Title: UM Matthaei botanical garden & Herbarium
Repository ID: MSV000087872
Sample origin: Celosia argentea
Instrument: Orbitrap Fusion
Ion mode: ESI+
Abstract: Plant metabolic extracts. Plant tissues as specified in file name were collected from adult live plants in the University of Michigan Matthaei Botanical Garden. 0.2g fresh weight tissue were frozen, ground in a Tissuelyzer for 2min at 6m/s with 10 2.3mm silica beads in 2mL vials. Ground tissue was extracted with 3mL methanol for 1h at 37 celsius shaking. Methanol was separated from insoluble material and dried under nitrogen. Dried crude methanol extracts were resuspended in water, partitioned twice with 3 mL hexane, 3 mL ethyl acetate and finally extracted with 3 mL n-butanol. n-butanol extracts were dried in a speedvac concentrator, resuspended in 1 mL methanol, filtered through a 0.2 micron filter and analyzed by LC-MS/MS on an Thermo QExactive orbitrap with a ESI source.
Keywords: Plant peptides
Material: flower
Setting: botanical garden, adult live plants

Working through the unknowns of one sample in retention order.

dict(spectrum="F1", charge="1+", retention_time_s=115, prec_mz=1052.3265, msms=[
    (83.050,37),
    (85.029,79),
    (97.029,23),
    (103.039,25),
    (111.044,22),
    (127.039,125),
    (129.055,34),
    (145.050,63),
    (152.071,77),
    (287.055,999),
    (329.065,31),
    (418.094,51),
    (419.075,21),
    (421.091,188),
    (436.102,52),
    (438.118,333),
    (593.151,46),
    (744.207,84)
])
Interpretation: By mass alone: 152.071 C8H10NO2+, 145.050 C6H9O4+, 127.039 C6H7O3+, 85.029 C4H5O2+.

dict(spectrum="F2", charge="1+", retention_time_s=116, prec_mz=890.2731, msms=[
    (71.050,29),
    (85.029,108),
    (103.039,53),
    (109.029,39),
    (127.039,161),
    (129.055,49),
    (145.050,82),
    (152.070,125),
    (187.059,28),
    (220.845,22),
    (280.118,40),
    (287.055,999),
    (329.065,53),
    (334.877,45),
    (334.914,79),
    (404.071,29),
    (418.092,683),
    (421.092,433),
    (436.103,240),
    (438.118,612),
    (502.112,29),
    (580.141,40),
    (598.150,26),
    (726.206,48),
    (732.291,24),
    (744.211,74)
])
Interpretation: By mass alone: 152.070 C8H10NO2+, 145.050 C6H9O4+, 127.039 C6H7O3+, 103.039 C4H7O3+, 85.029 C4H5O2+.

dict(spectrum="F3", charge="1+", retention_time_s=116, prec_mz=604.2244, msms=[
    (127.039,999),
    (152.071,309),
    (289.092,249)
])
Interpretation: Tentative formulas, best first: C26H38NO15+ 0.76; C27H42NO10S2+ 0.22. Top candidate: [M+NH4]+ of C26H34O15. Assuming C26H38NO15+: assigned ions: 289.092 C12H17O8+, 152.071 C8H10NO2+, 127.039 C6H7O3+.

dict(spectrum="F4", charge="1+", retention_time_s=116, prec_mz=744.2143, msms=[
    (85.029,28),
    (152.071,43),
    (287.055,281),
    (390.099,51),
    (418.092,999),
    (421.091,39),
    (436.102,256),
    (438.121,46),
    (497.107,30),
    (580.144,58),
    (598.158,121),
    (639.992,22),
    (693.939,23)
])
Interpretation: Precursor loses C6H10O4 to 598.158. Tentative formulas, best first: C35H38NO17+ 0.78. Assuming C35H38NO17+: fragment formulas: 598.158 C29H28NO13+, 580.144 C29H26NO12+, 436.102 C23H18NO8+, 418.092 C23H16NO7+, 390.099 C22H16NO6+, 287.055 C15H11O6+, 152.071 C8H10NO2+.

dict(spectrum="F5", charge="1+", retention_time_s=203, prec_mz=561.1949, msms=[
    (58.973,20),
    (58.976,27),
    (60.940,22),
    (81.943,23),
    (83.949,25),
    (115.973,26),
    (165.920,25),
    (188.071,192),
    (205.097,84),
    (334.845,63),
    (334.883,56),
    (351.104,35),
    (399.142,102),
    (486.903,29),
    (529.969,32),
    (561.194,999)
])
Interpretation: Best ion formula, uncertain: C26H34NaO12+.

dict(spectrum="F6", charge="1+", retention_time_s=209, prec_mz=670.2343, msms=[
    (85.029,93,"C4H5O2+"),
    (97.029,61,"C5H5O2+"),
    (145.050,113,"C6H9O4+"),
    (147.044,999,"C9H7O2+"),
    (165.055,785,"C9H9O3+"),
    (190.133,46),
    (209.897,44),
    (213.091,311,"C14H13O2+"),
    (309.094,52),
    (315.733,42),
    (334.810,57),
    (334.845,140),
    (334.907,57),
    (423.394,45),
    (434.266,49),
    (502.785,42),
    (546.840,49),
    (605.259,46)
])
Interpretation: Ion C30H40NO16+, likely [M+NH4]+ of C30H36O16; structure open. (p = 0.89)

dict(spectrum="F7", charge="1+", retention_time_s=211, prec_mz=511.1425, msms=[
    (58.058,26),
    (82.925,42),
    (118.994,30),
    (149.005,32),
    (278.871,38),
    (302.992,32),
    (317.086,44,"C13H17O9+"),
    (334.805,67),
    (334.843,105),
    (347.094,517,"C12H20NaO10+"),
    (374.263,41),
    (511.141,999,"C21H28NaO13+ precursor")
])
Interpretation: Best ion formula, uncertain: C21H28NaO13+. (p = 0.87)

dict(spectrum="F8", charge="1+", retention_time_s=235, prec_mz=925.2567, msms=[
    (85.029,29),
    (287.055,37,"C15H11O6+"),
    (331.100,236,"C12H20NaO9+"),
    (493.153,65,"C18H30NaO14+"),
    (617.149,51),
    (639.210,916,"C24H40NaO18+"),
    (925.258,999,"C39H50NaO24+ precursor")
])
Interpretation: Ion C39H50NaO24+, likely [M+Na]+ of C39H50O24; structure open. Class: Flavonoids. (p = 0.71)

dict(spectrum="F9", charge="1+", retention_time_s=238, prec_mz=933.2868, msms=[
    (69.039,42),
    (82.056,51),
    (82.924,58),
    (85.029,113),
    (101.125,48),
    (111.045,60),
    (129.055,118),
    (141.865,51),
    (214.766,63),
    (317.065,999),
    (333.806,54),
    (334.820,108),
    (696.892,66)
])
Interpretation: By mass alone: 111.045 C6H7O2+, 85.029 C4H5O2+.

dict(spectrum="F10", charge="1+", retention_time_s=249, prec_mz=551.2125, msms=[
    (105.070,82,"C8H9+"),
    (133.065,161,"C9H9O+"),
    (147.044,50,"C9H7O2+"),
    (161.060,999,"C10H9O2+"),
    (191.070,690,"C11H11O3+"),
    (193.086,426,"C11H13O3+"),
    (204.963,47),
    (216.109,36),
    (248.021,40),
    (334.834,57),
    (551.206,55,"C27H35O12+ precursor")
])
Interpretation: Ion C27H35O12+, likely [M+H]+ of C27H34O12; structure open. (p = 0.73)

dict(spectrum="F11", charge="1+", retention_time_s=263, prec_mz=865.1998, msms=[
    (121.986,51),
    (177.055,56,"C10H9O3+"),
    (309.036,365,"C15H10NaO6+"),
    (331.100,667,"C12H20NaO9+"),
    (475.140,147,"C27H23O8+"),
    (493.153,272,"C18H30NaO14+"),
    (517.152,222,"C20H30NaO14+"),
    (535.163,877,"C20H32NaO15+"),
    (540.365,52),
    (557.089,104,"C24H22NaO14+"),
    (560.023,54),
    (579.155,355),
    (759.167,60),
    (779.196,71),
    (821.208,453),
    (865.199,999,"C36H42NaO23+ precursor")
])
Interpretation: Best ion formula, uncertain: C36H42NaO23+. (p = 0.81).
Chance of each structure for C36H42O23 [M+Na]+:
CC1OC(OCC2OC(OC3C(Oc4c(-c5ccc(O)cc5)oc5cc(O)cc(O)c5c4=O)OC(COC(=O)CC(=O)O)C(O)C3O)C(O)C(O)C2O)C(O)C(O)C1O (in silico) (0.04)
CC1OC(OCC2OC(Oc3ccc(-c4oc5cc(O)cc(O)c5c(=O)c4O)cc3)C(O)C(O)C2O)C(OC2OC(COC(=O)CC(=O)O)C(O)C(O)C2O)C(O)C1O (in silico) (0.03)
CC1OC(OC2C(Oc3c(-c4ccc(O)cc4)oc4cc(O)cc(O)c4c3=O)OC(COC(=O)CC(=O)O)C(O)C2O)C(OC2OC(CO)C(O)C(O)C2O)C(O)C1O (in silico) (0.03)
other (0.90)

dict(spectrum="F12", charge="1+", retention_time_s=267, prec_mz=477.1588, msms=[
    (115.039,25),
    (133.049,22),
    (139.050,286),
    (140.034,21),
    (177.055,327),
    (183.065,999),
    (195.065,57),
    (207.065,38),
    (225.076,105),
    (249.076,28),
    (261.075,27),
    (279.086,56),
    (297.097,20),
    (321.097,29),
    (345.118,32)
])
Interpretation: By mass alone: 139.050 C6H7N2O2+. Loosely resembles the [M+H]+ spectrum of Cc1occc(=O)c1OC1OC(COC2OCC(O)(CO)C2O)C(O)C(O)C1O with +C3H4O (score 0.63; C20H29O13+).

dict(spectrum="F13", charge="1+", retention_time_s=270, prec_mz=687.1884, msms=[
    (201.101,64),
    (205.047,86,"C9H10NaO4+"),
    (334.827,106),
    (334.862,73),
    (525.137,999,"C25H26NaO11+"),
    (687.186,466,"C31H36NaO16+ precursor")
])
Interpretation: Best ion formula, uncertain: C31H36NaO16+. (p = 0.71)

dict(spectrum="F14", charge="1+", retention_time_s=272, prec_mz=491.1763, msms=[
    (71.050,57,"C4H7O+"),
    (85.029,116,"C4H5O2+"),
    (87.973,22),
    (98.071,25),
    (129.055,40,"C6H9O3+"),
    (147.044,56,"C9H7O2+"),
    (165.055,34),
    (183.065,999,"C9H11O4+"),
    (225.077,25),
    (329.065,112),
    (421.492,32),
    (430.494,30),
    (444.065,26),
    (462.373,25)
])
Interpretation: [M+H]+ of C21H30O13; a weak lead is COc1cc(OC2OC(COC3OC(C)C(O)C(O)C3O)C(O)C(O)C2O)cc(O)c1C(C)=O or something close to it. (p = 0.50).
Chance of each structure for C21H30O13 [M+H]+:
COc1cc(O)c(C(C)=O)c(OC2OC(COC3OC(C)C(O)C(O)C3O)C(O)C(O)C2O)c1 (0.06)
COc1cc(OC2OC(COC3OC(C)C(O)C(O)C3O)C(O)C(O)C2O)cc(O)c1C(C)=O (0.05)
other (0.89)

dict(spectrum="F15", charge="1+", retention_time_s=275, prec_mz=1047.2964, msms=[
    (85.029,44,"C4H5O2+"),
    (97.029,26),
    (103.039,32),
    (119.049,21),
    (127.039,100,"C6H7O3+"),
    (145.050,54,"C6H9O4+"),
    (147.044,999,"C9H7O2+"),
    (165.055,63,"C9H9O3+"),
    (187.060,23),
    (287.055,540,"C15H11O6+"),
    (291.086,92,"C15H15O6+"),
    (309.097,108,"C15H17O7+"),
    (329.065,47,"C17H13O7+"),
    (397.092,22),
    (433.115,34),
    (595.144,47,"C30H27O13+")
])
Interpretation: Ion C48H55O26+, likely [M+H]+ of C48H54O26; structure open. (p = 0.86)
